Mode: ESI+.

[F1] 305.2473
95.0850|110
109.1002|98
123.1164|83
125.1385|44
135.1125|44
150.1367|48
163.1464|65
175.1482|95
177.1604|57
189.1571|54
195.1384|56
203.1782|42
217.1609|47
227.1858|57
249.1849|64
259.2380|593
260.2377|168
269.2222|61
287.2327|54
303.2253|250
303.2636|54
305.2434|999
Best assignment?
Best ion formula, uncertain: C20H33O2+. It comes off at 441 s.

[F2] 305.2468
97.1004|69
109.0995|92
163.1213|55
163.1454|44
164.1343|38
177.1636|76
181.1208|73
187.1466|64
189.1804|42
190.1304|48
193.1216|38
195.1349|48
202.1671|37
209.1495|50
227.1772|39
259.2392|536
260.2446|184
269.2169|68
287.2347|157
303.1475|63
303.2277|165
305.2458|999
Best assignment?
Ion C20H33O2+, likely [M+H]+ of C20H32O2; structure open. It comes off at 442 s.
Annotated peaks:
- 97.1004 C7H13+
- 109.0995 C8H13+
- 177.1636 C13H21+
- 181.1208 C11H17O2+
- 187.1466 C14H19+
- 193.1216 C12H17O2+
- 227.1772 C17H23+ (C3H10O2 lost)
- 259.2392 C19H31+ (CH2O2 lost)
- 287.2347 C20H31O+ (H2O lost)
- 305.2458 precursor
Candidates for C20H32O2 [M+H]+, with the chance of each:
- CC12CCCCC1CCC1C2CCC2(C)C(C(=O)O)CCC12 (29%)
- CC12CCCC1C1CCC3CCCC(C(=O)O)C3(C)C1CC2 (7%)
- CC12CCCC1C1CCC3CCC(C(=O)O)CC3(C)C1CC2 (4%)
- not listed (60%)

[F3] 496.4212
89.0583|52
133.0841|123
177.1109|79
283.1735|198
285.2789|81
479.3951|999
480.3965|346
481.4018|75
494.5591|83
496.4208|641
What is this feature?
Tentatively 3,6,9,12,15,18-Hexaoxadotriacontan-1-ol, CCCCCCCCCCCCCCOCCOCCOCCOCCOCCOCCO or a related isomer (C26H54O7, [M+NH4]+). It comes off at 442 s.
Annotated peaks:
- 283.1735 C12H27O7+
- 479.3951 C26H55O7+ (NH3 lost)
- 496.4208 precursor
Candidates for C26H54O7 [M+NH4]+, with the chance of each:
- 3,6,9,12,15,18-Hexaoxadotriacontan-1-ol, CCCCCCCCCCCCCCOCCOCCOCCOCCOCCOCCO (64%)
- not listed (36%)

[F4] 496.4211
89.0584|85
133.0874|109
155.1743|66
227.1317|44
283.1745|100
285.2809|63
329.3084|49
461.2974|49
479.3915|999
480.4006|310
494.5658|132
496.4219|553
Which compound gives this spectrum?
Best ion formula, uncertain: C26H58NO7+. A better scan would help confirm this. It comes off at 443 s.
Annotated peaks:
- 283.1745 C12H27O7+
- 479.3915 C26H55O7+ (NH3 lost)
- 496.4219 precursor
Candidates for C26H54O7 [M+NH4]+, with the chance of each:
- 3,6,9,12,15,18-Hexaoxadotriacontan-1-ol, CCCCCCCCCCCCCCOCCOCCOCCOCCOCCOCCO (24%)
- not listed (76%)

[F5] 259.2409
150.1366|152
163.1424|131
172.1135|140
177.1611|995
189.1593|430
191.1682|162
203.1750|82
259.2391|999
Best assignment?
Best ion formula, uncertain: C19H31+. A better scan would help confirm this. Some main peaks are unassigned, so the spectrum may be mixed. It comes off at 444 s.

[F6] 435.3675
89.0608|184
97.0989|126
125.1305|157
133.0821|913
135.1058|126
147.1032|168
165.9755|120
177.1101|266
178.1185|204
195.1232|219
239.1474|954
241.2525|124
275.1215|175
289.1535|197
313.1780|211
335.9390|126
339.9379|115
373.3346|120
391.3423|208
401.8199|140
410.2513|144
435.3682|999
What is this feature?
Best ion formula, uncertain: C24H51O6+. It comes off at 445 s.
Annotated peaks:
- 125.1305 C9H17+
- 147.1032 C7H15O3+
- 195.1232 C8H19O5+
- 239.1474 C10H23O6+
- 241.2525 C16H33O+
- 373.3346 C22H45O4+ (C2H6O2 lost)
- 391.3423 C22H47O5+ (C2H4O lost)
- 435.3682 precursor
Candidates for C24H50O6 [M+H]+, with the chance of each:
- CCCCCCCCCCCCCCOCCOCCOCCOCCOCCO (48%)
- not listed (52%)

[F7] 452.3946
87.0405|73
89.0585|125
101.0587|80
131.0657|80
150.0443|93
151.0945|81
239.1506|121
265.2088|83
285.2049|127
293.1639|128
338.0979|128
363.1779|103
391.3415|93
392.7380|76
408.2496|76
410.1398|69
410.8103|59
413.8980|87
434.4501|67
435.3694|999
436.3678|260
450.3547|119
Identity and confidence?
The ion is C24H54NO6+. Class: Organooxygen compounds. A better scan would help confirm this. It comes off at 445 s.
Annotated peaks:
- 101.0587 C5H9O2+
- 151.0945 C6H15O4+
- 239.1506 C10H23O6+
- 391.3415 C22H47O5+ (C2H7NO lost)
- 435.3694 C24H51O6+ (NH3 lost)
- 436.3678 C23H50NO6+ (CH4 lost)

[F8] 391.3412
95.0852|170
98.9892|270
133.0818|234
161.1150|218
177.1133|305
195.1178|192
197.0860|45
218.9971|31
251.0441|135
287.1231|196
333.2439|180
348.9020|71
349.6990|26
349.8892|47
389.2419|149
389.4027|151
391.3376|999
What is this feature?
Best ion formula, uncertain: C22H47O5+. A better scan would help confirm this. It comes off at 446 s.

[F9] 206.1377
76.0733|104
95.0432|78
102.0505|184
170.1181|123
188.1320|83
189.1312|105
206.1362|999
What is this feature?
The ion is C9H20NO4+. A better scan would help confirm this. It comes off at 447 s.

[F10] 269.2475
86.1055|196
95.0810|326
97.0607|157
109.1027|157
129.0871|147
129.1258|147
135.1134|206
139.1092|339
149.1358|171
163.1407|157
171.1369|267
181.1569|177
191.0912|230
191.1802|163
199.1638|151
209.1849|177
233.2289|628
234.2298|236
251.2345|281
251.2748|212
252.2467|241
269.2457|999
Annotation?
Best ion formula, uncertain: C17H33O2+. Some main peaks are unassigned, so the spectrum may be mixed. It comes off at 449 s.

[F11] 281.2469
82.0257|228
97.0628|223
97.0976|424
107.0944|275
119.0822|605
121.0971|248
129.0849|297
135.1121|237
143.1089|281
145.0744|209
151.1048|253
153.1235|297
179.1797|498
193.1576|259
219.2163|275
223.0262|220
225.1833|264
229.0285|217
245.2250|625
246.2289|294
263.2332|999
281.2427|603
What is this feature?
Losses from the precursor: 2 H2O to 245.2250, C4H8 to 225.1833. It comes off at 449 s.

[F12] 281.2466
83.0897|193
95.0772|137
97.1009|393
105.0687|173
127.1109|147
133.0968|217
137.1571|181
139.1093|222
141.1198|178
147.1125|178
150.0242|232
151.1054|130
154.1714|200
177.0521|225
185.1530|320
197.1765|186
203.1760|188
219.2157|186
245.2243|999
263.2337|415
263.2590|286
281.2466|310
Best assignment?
Ion C18H33O2+, likely [M+H]+ of C18H32O2; structure open. It comes off at 450 s.

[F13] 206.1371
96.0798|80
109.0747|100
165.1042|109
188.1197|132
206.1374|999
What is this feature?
Best ion formula, uncertain: C9H20NO4+. A better scan would help confirm this. It comes off at 454 s.

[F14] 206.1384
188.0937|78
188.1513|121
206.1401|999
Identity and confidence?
Best ion formula, uncertain: C9H20NO4+. A better scan would help confirm this. It comes off at 456 s.

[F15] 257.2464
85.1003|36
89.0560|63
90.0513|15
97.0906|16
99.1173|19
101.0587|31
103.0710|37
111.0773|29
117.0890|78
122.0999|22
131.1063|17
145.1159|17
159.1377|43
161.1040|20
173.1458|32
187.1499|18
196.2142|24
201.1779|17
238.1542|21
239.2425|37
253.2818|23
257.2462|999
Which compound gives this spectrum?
The ion is C16H33O2+. A better scan would help confirm this. It comes off at 460 s.

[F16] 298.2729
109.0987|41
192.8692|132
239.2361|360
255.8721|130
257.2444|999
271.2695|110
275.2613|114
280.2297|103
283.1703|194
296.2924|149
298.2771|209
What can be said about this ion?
Best ion formula, uncertain: C18H36NO2+. It comes off at 460 s.
Annotated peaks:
- 239.2361 C16H31O+ (C2H5NO lost)
- 257.2444 C16H33O2+ (C2H3N lost)
- 298.2771 precursor

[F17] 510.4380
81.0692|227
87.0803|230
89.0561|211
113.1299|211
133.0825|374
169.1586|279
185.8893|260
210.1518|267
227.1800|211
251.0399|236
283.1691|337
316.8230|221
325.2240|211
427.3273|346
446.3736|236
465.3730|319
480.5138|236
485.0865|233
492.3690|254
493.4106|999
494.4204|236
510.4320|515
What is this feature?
The ion is C27H60NO7+. A better scan would help confirm this. Some main peaks are unassigned, so the spectrum may be mixed. It comes off at 463 s.

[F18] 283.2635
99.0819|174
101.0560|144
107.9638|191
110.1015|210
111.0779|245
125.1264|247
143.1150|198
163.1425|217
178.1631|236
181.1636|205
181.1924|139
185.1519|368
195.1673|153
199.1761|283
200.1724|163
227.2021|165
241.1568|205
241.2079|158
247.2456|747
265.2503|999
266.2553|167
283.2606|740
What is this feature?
Ion C18H35O2+, likely [M+H]+ of C18H34O2; structure open. It comes off at 464 s.

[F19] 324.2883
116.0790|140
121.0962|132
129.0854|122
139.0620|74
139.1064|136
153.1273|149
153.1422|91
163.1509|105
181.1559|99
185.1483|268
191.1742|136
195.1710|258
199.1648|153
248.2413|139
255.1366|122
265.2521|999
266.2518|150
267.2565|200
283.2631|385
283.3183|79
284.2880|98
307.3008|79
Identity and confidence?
Best ion formula, uncertain: C20H38NO2+. Some main peaks are unassigned, so the spectrum may be mixed. It comes off at 467 s.

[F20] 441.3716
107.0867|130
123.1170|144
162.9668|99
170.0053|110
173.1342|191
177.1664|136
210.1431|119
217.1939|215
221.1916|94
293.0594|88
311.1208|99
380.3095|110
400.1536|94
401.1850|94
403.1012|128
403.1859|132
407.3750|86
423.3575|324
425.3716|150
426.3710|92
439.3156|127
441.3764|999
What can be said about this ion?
Best ion formula, uncertain: C30H49O2+. It comes off at 467 s.

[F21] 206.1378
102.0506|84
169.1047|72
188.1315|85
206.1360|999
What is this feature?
Best ion formula, uncertain: C9H20NO4+. It comes off at 470 s.

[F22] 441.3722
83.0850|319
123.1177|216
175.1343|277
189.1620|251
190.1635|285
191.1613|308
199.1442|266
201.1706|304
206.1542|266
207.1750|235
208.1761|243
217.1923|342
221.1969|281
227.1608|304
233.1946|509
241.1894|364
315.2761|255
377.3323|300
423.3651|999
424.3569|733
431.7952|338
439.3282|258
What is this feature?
Best ion formula, uncertain: C30H49O2+. Some main peaks are unassigned, so the spectrum may be mixed. It comes off at 473 s.

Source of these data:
Organism: Homo sapiens
Mass spectrometer: maXis
Preparation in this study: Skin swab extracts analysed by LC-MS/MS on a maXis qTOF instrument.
Material: skin swab extract
Data set: skin swabs
